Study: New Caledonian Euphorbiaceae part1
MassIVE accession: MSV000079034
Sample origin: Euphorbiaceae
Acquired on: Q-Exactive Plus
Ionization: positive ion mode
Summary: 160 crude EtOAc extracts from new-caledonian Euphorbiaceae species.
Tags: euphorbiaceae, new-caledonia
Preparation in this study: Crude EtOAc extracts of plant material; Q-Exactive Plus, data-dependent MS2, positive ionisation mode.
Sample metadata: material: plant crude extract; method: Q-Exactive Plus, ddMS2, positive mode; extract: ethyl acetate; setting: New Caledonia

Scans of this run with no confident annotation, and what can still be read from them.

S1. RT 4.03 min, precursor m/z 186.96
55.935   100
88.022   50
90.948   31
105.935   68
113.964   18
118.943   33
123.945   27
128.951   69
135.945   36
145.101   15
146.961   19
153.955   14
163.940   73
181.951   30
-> Reads as inorganic or metal-containing ion.

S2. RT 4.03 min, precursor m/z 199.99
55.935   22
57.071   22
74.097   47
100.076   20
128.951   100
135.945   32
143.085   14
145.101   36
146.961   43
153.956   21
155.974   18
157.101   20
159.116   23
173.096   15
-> Probably not a sample metabolite as such: iron adduct ion, FeC4H13O3Cl+.

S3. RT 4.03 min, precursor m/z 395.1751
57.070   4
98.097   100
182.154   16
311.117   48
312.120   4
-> Low-mass fragments fit 98.097 C6H12N+. Formula: undetermined. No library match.

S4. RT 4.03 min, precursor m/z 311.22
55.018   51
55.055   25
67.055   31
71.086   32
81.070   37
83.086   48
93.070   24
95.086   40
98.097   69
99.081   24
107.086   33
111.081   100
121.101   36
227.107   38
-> Low-mass fragments fit 111.081 C7H11O+, 107.086 C8H11+, 99.081 C6H11O+, 98.097 C6H12N+, 95.086 C7H11+, 93.070 C7H9+, 83.086 C6H11+, 81.070 C6H9+, 71.086 C5H11+, 67.055 C5H7+, 55.055 C4H7+, 55.018 C3H3O+. Formula: undetermined. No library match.

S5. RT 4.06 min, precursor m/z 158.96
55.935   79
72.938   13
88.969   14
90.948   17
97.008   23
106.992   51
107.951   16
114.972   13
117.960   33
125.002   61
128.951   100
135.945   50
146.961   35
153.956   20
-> Reads as inorganic or metal-containing ion.

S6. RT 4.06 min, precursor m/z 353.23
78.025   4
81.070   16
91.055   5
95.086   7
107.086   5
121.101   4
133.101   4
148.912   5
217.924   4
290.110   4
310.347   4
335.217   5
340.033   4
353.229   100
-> Low-mass fragments fit 133.101 C10H13+, 107.086 C8H11+, 95.086 C7H11+, 91.055 C7H7+, 81.070 C6H9+. Often a marker: 91.055 (benzyl or tropylium); isomers are possible. Formula: undetermined. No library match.

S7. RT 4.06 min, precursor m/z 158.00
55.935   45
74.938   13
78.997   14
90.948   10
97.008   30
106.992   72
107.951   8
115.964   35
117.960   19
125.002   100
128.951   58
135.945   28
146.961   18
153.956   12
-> Reads as inorganic or metal-containing ion.

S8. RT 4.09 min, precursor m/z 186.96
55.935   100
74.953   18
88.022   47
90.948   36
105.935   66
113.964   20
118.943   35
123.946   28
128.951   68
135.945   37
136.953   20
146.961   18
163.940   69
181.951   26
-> Reads as inorganic or metal-containing ion.

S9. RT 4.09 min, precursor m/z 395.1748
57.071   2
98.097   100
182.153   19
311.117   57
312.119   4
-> Low-mass fragments fit 98.097 C6H12N+. Formula: undetermined. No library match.

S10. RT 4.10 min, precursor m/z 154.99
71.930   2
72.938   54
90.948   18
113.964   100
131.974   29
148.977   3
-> Reads as inorganic or metal-containing ion.

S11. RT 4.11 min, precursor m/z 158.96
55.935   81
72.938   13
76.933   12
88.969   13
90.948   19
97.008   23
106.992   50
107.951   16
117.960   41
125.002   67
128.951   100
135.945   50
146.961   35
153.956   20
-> Reads as inorganic or metal-containing ion.

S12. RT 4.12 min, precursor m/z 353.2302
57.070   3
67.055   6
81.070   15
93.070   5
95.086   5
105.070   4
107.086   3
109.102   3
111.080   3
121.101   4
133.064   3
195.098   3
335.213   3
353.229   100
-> Low-mass fragments fit 109.102 C8H13+, 107.086 C8H11+, 105.070 C8H9+, 95.086 C7H11+, 93.070 C7H9+, 81.070 C6H9+, 67.055 C5H7+, 57.070 C4H9+. Formula: undetermined. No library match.

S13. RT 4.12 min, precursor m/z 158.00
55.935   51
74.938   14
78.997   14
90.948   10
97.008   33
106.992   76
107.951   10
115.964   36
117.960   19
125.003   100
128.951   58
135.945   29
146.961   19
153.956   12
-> Reads as inorganic or metal-containing ion.

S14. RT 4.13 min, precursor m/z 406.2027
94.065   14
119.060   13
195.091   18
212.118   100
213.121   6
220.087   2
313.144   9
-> Low-mass fragments fit 119.060 C7H7N2+, 94.065 C6H8N+. Formula: undetermined. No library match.

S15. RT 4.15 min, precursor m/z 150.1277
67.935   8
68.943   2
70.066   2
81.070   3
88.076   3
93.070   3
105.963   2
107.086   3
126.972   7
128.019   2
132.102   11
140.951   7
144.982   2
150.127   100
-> Low-mass fragments fit 107.086 C8H11+, 93.070 C7H9+, 81.070 C6H9+, 70.066 C4H8N+. Often a marker: 70.066 (proline immonium); isomers are possible. Formula: undetermined. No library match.

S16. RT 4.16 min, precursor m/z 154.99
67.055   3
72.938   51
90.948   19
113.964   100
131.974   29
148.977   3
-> Reads as inorganic or metal-containing ion.

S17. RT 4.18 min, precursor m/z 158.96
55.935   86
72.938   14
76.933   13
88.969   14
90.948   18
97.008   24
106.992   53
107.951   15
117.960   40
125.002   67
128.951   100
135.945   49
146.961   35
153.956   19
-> Reads as inorganic or metal-containing ion.

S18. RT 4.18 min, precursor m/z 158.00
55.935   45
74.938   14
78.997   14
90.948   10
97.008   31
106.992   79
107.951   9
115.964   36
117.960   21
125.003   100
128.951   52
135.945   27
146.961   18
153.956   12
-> Reads as inorganic or metal-containing ion.

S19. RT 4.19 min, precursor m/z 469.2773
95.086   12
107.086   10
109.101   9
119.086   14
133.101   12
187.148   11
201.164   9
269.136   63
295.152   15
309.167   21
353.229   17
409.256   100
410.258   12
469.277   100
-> Low-mass fragments fit 133.101 C10H13+, 119.086 C9H11+, 109.101 C8H13+, 107.086 C8H11+, 95.086 C7H11+. Formula: undetermined. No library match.

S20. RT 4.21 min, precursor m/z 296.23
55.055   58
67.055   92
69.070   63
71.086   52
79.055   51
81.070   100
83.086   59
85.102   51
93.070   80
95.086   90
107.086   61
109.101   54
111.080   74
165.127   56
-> Ion formula C18H31O3+; adduct and structure open. The selected precursor is its M+1 isotope peak.

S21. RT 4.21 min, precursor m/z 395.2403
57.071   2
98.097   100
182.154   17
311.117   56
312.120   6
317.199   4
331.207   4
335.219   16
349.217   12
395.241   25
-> Low-mass fragments fit 98.097 C6H12N+. Formula: undetermined. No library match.

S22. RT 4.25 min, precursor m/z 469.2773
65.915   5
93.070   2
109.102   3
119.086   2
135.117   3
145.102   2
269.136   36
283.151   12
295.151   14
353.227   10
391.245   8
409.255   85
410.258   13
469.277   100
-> Formula: undetermined. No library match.

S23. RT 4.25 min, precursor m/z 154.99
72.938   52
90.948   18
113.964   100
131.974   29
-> Reads as inorganic or metal-containing ion.

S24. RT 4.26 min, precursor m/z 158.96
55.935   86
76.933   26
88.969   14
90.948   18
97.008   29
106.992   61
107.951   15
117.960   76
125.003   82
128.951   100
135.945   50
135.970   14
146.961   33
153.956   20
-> Probably not a sample metabolite as such: calcium adduct ion, CaC4H2NO2Na+.

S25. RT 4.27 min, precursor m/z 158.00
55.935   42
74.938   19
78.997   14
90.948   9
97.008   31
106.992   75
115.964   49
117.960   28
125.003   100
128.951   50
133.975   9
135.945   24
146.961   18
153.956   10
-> Reads as inorganic or metal-containing ion.

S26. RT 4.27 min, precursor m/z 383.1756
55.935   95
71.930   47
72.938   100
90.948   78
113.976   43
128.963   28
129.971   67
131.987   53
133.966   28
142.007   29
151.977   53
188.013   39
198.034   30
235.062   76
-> Probably not a sample metabolite as such: iron adduct ion, FeC18H33NO4+.

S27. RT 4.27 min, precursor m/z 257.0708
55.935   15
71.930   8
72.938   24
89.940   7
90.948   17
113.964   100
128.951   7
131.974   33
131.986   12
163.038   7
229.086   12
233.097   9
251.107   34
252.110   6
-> Probably not a sample metabolite as such: iron adduct ion, FeC10H19NO3+.

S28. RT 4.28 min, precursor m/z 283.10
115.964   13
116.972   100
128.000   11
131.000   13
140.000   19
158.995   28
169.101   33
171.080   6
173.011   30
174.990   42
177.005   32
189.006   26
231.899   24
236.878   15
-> Low-mass fragments fit 169.101 C13H13+. Formula: undetermined. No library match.

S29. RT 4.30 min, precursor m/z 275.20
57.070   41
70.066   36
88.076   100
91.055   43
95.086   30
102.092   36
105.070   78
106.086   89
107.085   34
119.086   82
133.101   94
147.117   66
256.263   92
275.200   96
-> Low-mass fragments fit 147.117 C11H15+, 133.101 C10H13+, 119.086 C9H11+, 107.085 C8H11+, 105.070 C8H9+, 95.086 C7H11+, 91.055 C7H7+, 70.066 C4H8N+, 57.070 C4H9+. Often a marker: 91.055 (benzyl or tropylium), 70.066 (proline immonium); isomers are possible. Formula: undetermined. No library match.
